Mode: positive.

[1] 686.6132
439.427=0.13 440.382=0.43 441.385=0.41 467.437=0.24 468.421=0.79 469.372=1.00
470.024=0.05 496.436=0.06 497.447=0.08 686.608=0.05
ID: Tentative composition C41H82NO6+. What was isolated is the M+2 isotope of that ion. Retention time: 65.3 min.

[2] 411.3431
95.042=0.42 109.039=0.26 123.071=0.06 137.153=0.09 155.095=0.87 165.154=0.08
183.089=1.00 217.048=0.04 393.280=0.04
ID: Composition C25H47O4+; not identified further. This scan alone may not settle the call. Much of the strong signal is not assigned to this ion. Retention time: 65.4 min.

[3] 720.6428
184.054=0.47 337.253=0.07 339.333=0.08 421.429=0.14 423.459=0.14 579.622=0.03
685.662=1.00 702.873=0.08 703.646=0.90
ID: Tentative composition C45H86NO5+. This scan alone may not settle the call. Much of the strong signal is not assigned to this ion. Retention time: 65.2 min.

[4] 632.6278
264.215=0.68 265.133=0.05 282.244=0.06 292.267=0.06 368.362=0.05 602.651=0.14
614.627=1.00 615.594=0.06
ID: Composition C42H82NO2+; not identified further. This scan alone may not settle the call. Retention time: 64.9 min.

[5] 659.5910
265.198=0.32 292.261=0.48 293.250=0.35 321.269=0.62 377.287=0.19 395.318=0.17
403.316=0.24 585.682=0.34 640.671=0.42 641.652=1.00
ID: Tentative composition C43H79O4+. This scan alone may not settle the call. Much of the strong signal is not assigned to this ion. Retention time: 64.9 min.

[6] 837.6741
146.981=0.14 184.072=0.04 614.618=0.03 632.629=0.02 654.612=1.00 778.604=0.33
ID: Probably SM 42:1;O2, C47H95N2O6P, as [M+Na]+. Retention time: 65.3 min.

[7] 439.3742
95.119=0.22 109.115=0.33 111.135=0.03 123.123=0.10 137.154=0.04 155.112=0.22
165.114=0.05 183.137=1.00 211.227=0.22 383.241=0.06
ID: Tentative composition C27H51O4+. Retention time: 65.3 min.

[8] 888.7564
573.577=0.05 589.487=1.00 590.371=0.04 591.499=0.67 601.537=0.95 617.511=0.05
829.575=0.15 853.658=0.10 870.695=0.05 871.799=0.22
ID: Fragments: 617.511 C39H69O5+, 601.537 C36H73O6+. Tentative composition C55H102NO7+. Retention time: 64.9 min.

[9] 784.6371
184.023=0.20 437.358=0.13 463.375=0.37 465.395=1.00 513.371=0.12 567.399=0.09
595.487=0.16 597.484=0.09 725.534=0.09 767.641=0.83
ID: Tentative composition C49H86NO6+. Likely class: Glycerolipids. Retention time: 64.7 min.

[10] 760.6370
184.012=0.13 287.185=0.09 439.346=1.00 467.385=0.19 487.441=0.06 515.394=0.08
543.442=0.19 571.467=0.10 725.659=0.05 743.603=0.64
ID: Tentative composition C47H86NO6+. This scan alone may not settle the call. Retention time: 65.6 min.

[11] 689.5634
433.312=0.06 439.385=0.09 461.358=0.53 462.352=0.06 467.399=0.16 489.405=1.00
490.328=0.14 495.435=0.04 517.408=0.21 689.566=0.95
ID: Composition C41H78NaO6+; not identified further. This scan alone may not settle the call. Retention time: 65.3 min.

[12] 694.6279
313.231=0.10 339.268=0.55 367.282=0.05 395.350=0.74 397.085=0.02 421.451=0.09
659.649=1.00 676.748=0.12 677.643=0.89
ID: Tentative composition C43H84NO5+. Much of the strong signal is not assigned to this ion. Retention time: 64.8 min.

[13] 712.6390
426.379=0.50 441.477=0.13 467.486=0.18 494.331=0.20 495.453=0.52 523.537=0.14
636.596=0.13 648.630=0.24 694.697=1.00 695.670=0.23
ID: Tentative composition C43H86NO6+. This scan alone may not settle the call. Retention time: 65.3 min.

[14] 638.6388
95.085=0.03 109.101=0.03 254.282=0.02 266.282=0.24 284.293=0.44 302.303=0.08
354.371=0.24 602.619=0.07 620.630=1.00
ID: Fragment formulas: 620.630 C41H82NO2+, 354.371 C23H48NO+, 284.293 C18H38NO+, 266.282 C18H36N+. Probably Cer 41:0;O2, C41H83NO3, as [M+H]+. Retention time: 64.8 min.

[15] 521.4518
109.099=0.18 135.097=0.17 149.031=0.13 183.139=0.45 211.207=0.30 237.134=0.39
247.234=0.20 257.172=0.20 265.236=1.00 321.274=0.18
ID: Composition C33H61O4+; not identified further. This scan alone may not settle the call. Much of the strong signal is not assigned to this ion. Retention time: 65.6 min.

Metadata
Species: Mus musculus
Preparation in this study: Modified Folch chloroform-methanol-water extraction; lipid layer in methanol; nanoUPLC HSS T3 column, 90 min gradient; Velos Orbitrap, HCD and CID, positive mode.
Strain: C57BL/6J
Method: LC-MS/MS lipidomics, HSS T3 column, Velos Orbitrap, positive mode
Material: lung
Title: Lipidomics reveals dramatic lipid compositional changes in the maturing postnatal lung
Keywords: lipidomics, metabolomics, lung, development, proteomics
